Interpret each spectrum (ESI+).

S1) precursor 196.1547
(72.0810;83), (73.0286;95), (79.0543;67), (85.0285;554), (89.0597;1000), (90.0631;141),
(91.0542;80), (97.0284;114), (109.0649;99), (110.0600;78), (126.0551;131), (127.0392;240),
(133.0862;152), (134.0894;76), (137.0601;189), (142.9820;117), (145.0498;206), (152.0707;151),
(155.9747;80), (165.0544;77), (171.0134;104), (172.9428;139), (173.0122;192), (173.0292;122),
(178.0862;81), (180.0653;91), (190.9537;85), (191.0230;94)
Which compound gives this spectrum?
Unassigned. Eluted at 25 s.

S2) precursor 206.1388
(76.0759;319) (C3H10NO+ (loss of C6H10O3)), (81.0701;300) (C6H9+ (loss of C3H11NO4)), (83.0493;120) (C5H7O+ (loss of C4H13NO3)), (84.9598;143), (85.0285;97) (C4H5O2+ (loss of C5H15NO2)), (95.0491;245) (C6H7O+ (loss of C3H13NO3)),
(102.0550;100) (C4H8NO2+ (loss of C5H12O2)), (107.0492;83) (C7H7O+ (loss of C2H13NO3)), (109.0649;80) (C7H9O+ (loss of C2H11NO3)), (111.0807;252) (C7H11O+ (loss of C2H9NO3)), (113.0597;299) (C6H9O2+ (loss of C3H11NO2)), (116.0530;108),
(120.0809;110) (C8H10N+ (loss of CH10O4)), (125.0599;845) (C7H9O2+ (loss of C2H11NO2)), (129.0549;133) (C6H9O3+ (loss of C3H11NO)), (145.0495;142), (146.0603;94), (153.0550;157),
(153.0911;340) (C9H13O2+ (loss of 2 H2O + NH3)), (155.0705;76), (159.0647;85), (171.0652;1000), (171.1015;148) (C9H15O3+ (loss of H2O + NH3)), (172.0691;80),
(184.9696;94), (188.1284;127) (C9H18NO3+ (loss of H2O)), (189.0764;112), (206.1389;195) (C9H20NO4+ precursor)
Identity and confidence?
The ion is C9H20NO4+. Eluted at 26 s.

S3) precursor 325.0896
(69.0336;41) (C4H5O+), (79.0625;42), (85.0284;124) (C4H5O2+), (99.0442;61) (C5H7O2+), (109.0286;57) (C6H5O2+), (127.0392;106) (C6H7O3+ (loss of C7H11NaO5)),
(192.0766;107), (205.0043;47), (209.9412;53), (244.8393;48), (266.8080;55), (325.0895;1000) (C13H18NaO8+ precursor)
Identity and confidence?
Likely formula C13H18O8 ([M+Na]+, ion C13H18NaO8+). This ion alone may not settle the call. Eluted at 28 s.

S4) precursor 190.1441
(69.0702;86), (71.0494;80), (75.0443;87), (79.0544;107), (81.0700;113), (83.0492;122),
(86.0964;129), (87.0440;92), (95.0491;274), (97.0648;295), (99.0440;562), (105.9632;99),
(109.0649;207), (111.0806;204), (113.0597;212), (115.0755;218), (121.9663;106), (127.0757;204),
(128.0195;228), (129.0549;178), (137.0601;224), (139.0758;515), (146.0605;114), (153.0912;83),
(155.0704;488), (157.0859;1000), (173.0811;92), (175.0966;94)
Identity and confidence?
Small ions: 115.0755 C6H11O2+, 87.0440 C4H7O2+, 86.0964 C5H12N+, 75.0443 C3H7O2+, 71.0494 C4H7O+, 69.0702 C5H9+. Formula candidates: C9H20NO3+ (score 0.09, explains 55%). Eluted at 34 s.

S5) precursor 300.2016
(51.9547;38), (61.0907;45), (71.9983;41), (87.8985;41), (87.9908;52), (89.0597;1000) (C4H9O2+ from *CCOCCO),
(91.8891;52), (113.0345;74), (118.8835;52), (133.0861;602) (C6H13O3+ from *CCOCCOCCO), (142.9385;57), (151.8155;60),
(164.9209;67), (169.0498;112), (172.8560;48), (177.1122;117), (186.1175;51), (262.8305;52),
(263.3006;58), (283.1521;66), (283.1751;378) (C12H27O7+ (loss of NH3))
Annotation?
Likely Hexaethylene glycol, OCCOCCOCCOCCOCCOCCO (C12H26O7, [M+NH4]+). A better scan would help confirm this. Eluted at 34 s.
Ranked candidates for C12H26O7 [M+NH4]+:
  Hexaethylene glycol, OCCOCCOCCOCCOCCOCCO: 0.88
  something else: 0.12

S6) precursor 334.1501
(56.9720;25), (58.9729;24), (64.9501;25), (85.0285;101) (C4H5O2+), (113.1031;29), (127.8488;25),
(137.0600;1000) (C8H9O2+ (loss of C6H15NO6)), (138.0632;67), (155.0338;104) (C7H7O4+ (loss of C7H17NO4)), (180.0867;36)
What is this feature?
[M+NH4]+ of C14H20O8; probably 2-Hydroxy-4-(2-hydroxyethyl)phenyl-beta-D-glucopyranoside, OCCc1ccc(OC2OC(CO)C(O)C(O)C2O)c(O)c1 or a near isomer. Eluted at 34 s.
Ranked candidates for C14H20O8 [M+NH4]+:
  2-Hydroxy-4-(2-hydroxyethyl)phenyl-beta-D-glucopyranoside, OCCc1ccc(OC2OC(CO)C(O)C(O)C2O)c(O)c1: 0.11
  Hydroxytyrosol 1-O-glucoside, OCC1OC(OCCc2ccc(O)c(O)c2)C(O)C(O)C1O: 0.08
  Cimidahurinine, OCCc1ccc(O)c(OC2OC(CO)C(O)C(O)C2O)c1: 0.05
  something else: 0.76

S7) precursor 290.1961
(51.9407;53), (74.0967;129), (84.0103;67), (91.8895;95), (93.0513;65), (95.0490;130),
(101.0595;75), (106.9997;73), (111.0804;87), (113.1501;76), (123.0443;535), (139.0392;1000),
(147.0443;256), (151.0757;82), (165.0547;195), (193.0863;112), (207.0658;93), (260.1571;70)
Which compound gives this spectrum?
Small ions: 111.0804 C7H11O+, 101.0595 C5H9O2+, 74.0967 C4H12N+. Eluted at 39 s.

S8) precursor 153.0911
(55.0183;102) (C3H3O+ (loss of C6H10O)), (59.0496;588) (C3H7O+ (loss of C6H6O)), (72.9374;271), (73.0650;503) (C4H9O+ (loss of C5H4O)), (79.0543;132) (C6H7+ (loss of C3H6O2)), (81.0700;190) (C6H9+ (loss of C3H4O2)),
(85.9456;107), (89.0598;167), (90.9477;111), (93.0698;125) (C7H9+ (loss of C2H4O2)), (95.0492;653) (C6H7O+ (loss of C3H6O)), (95.0856;152) (C7H11+ (loss of C2H2O2)),
(97.0648;365) (C6H9O+ (loss of C3H4O)), (99.0441;190) (C5H7O2+ (loss of C4H6)), (102.0220;189), (107.0855;131) (C8H11+ (loss of CH2O2)), (109.0649;415) (C7H9O+ (loss of C2H4O)), (111.0805;573) (C7H11O+ (loss of C2H2O)),
(113.0234;114), (113.9638;1000), (127.0755;122) (C7H11O2+ (loss of C2H2)), (130.0171;361), (131.9745;205), (135.1016;154),
(136.0760;137), (137.0600;118) (C8H9O2+ (loss of CH4)), (149.9616;109), (153.0910;224) (C9H13O2+ precursor)
Best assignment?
Likely formula C9H12O2 ([M+H]+, ion C9H13O2+). Eluted at 40 s.

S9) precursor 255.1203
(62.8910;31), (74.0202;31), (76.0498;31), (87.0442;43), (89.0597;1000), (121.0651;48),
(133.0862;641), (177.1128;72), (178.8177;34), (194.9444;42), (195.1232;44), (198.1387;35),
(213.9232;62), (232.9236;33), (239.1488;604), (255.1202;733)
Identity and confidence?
Small ions: 133.0862 C6H13O3+, 89.0597 C4H9O2+. Eluted at 43 s.

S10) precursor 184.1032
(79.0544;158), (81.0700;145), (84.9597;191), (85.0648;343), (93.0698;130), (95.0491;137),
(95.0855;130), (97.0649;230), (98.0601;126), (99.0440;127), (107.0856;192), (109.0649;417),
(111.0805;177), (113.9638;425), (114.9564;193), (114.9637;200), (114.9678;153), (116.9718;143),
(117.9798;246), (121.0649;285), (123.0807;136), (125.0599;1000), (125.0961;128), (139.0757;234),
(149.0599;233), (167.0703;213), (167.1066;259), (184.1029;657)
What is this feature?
Small ions: 107.0856 C8H11+. Eluted at 45 s.

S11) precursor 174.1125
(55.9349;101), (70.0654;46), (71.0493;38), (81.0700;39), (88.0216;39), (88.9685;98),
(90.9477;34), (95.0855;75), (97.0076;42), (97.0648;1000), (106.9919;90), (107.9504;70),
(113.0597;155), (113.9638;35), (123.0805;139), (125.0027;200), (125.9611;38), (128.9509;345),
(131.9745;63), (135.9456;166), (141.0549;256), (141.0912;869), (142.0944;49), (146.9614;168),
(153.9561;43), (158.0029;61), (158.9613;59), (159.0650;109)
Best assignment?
The ion is C8H16NO3+. A better scan would help confirm this. Eluted at 47 s.

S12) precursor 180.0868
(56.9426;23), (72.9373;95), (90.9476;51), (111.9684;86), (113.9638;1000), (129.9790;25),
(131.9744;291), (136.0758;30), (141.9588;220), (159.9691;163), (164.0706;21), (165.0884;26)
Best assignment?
Reads as inorganic or metal-containing ion. Eluted at 54 s.

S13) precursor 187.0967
(55.9349;211), (79.0544;78) (C6H7+ (loss of C3H8O4)), (81.0700;592) (C6H9+ (loss of C3H6O4)), (90.9477;101), (95.0855;183) (C7H11+ (loss of C2H4O4)), (97.0648;109) (C6H9O+ (loss of C3H6O3)),
(99.0805;445) (C6H11O+ (loss of C3H4O3)), (105.9348;117), (107.0856;82) (C8H11+ (loss of CH4O4)), (109.0649;380) (C7H9O+ (loss of C2H6O3)), (118.0652;182), (119.9754;81),
(123.0806;295) (C8H11O+ (loss of CH2O2 + H2O)), (123.9454;102), (125.0599;123) (C7H9O2+ (loss of C2H6O2)), (125.0964;91) (C8H13O+ (loss of CH2O3)), (127.0756;271) (C7H11O2+ (loss of C2H4O2)), (128.9510;130),
(141.0912;846) (C8H13O2+ (loss of CH2O2)), (142.0945;76), (143.1068;189) (C8H15O2+ (loss of CO2)), (144.0809;160), (146.0602;1000), (151.0754;216) (C9H11O2+ (loss of 2 H2O)),
(153.0545;94) (C8H9O3+ (loss of CH6O)), (163.9400;226), (169.0859;247) (C9H13O3+ (loss of H2O)), (171.0651;289) (C8H11O4+ (loss of CH4))
Which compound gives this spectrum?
Likely formula C9H14O4 ([M+H]+, ion C9H15O4+). Eluted at 54 s.

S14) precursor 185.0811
(55.9349;117), (81.0700;98) (C6H9+ (loss of C3H4O4)), (84.9597;130), (85.0649;208) (C5H9O+ (loss of C4H4O3)), (93.0698;67) (C7H9+ (loss of C2H4O4)), (95.0855;91) (C7H11+ (loss of C2H2O4)),
(97.0648;119) (C6H9O+ (loss of C3H4O3)), (107.0856;122) (C8H11+ (loss of CH2O4)), (109.0649;189) (C7H9O+ (loss of C2H4O3)), (111.0806;167) (C7H11O+ (loss of C2H2O3)), (113.9639;90), (114.9564;114),
(116.9721;93), (117.9799;113), (121.0650;144) (C8H9O+ (loss of CH2O2 + H2O)), (121.1015;69), (123.0807;97) (C8H11O+ (loss of CH2O3)), (125.0599;1000) (C7H9O2+ (loss of C2H4O2)),
(125.0962;69), (126.0631;77), (128.9509;71), (139.0756;182) (C8H11O2+ (loss of CH2O2)), (149.0598;96) (C9H9O2+ (loss of 2 H2O)), (151.0755;201),
(163.9403;131), (167.0704;142) (C9H11O3+ (loss of H2O)), (167.1068;101), (169.0860;89)
What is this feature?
Likely formula C9H12O4 ([M+H]+, ion C9H13O4+). Eluted at 58 s.

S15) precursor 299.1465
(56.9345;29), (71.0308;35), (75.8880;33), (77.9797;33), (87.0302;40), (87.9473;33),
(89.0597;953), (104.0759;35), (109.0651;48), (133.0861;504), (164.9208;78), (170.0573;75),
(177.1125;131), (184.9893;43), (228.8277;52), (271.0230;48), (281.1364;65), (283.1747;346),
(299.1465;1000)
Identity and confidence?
Small ions: 133.0861 C6H13O3+, 109.0651 C7H9O+, 89.0597 C4H9O2+. Eluted at 60 s.

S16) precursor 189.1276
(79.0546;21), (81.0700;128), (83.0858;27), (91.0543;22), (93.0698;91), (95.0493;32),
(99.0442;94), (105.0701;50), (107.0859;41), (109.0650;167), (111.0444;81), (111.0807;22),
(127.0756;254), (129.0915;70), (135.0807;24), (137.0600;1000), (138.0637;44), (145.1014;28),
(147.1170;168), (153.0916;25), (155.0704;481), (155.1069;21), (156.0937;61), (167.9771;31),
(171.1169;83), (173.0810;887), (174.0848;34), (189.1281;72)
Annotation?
Best ion formula, uncertain: C13H17O+. Some main peaks are unassigned, so the spectrum may be mixed. Eluted at 72 s.

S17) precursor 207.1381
(81.0699;81) (C6H9+ (loss of C7H10O2)), (84.9597;210), (91.0543;52) (C7H7+ (loss of C6H12O2)), (93.0701;55) (C7H9+ (loss of C6H10O2)), (95.0855;54) (C7H11+ (loss of C6H8O2)), (98.0078;48),
(107.0856;96) (C8H11+ (loss of C5H8O2)), (109.0649;144) (C7H9O+ (loss of C6H10O)), (111.0805;128) (C7H11O+ (loss of C6H8O)), (119.0858;54) (C9H11+ (loss of C4H8O2)), (123.0807;96) (C8H11O+ (loss of C5H8O)), (125.0602;57) (C7H9O2+ (loss of C6H10)),
(127.0756;76) (C7H11O2+ (loss of C6H8)), (132.9881;52), (137.0960;57) (C9H13O+ (loss of C4H6O)), (143.9969;55), (145.0863;55), (145.1011;73) (C11H13+ (loss of C2H6O2)),
(149.0960;405) (C10H13O+ (loss of C3H6O)), (151.0752;142) (C9H11O2+ (loss of C4H8)), (155.1068;1000) (C9H15O2+ (loss of C4H4)), (166.0018;53), (176.8458;63), (184.9695;183),
(200.2435;52), (207.1382;240) (C13H19O2+ precursor)
What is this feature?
Best ion formula, uncertain: C13H19O2+. Eluted at 81 s.

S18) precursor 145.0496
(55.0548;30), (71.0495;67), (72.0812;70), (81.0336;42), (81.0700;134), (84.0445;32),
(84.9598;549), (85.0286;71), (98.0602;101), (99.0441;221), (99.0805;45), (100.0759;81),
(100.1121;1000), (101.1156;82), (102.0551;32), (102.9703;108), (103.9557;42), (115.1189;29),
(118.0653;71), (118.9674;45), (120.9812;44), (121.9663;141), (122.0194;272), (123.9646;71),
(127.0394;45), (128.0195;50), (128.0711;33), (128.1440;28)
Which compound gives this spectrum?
The ion is C6H9O4+. Some main peaks are unassigned, so the spectrum may be mixed. Eluted at 94 s.

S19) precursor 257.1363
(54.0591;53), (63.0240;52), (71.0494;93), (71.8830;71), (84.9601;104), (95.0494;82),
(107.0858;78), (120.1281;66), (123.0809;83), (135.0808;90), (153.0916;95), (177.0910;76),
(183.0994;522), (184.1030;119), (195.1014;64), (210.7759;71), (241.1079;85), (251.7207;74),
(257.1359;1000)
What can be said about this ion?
Small ions: 107.0858 C8H11+, 71.0494 C4H7O+. Eluted at 100 s.

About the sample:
Organism: Homo sapiens
Acquired on: Q Exactive
Preparation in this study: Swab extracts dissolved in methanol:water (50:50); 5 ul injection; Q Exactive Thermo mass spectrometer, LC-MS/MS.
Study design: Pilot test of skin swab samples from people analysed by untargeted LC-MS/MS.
Sample: method: Q Exactive, LC-MS/MS; material: skin swab; extract: methanol:water (50:50)
Data set: CMI Loreal pilot swab samples test
Keywords: skin
Repository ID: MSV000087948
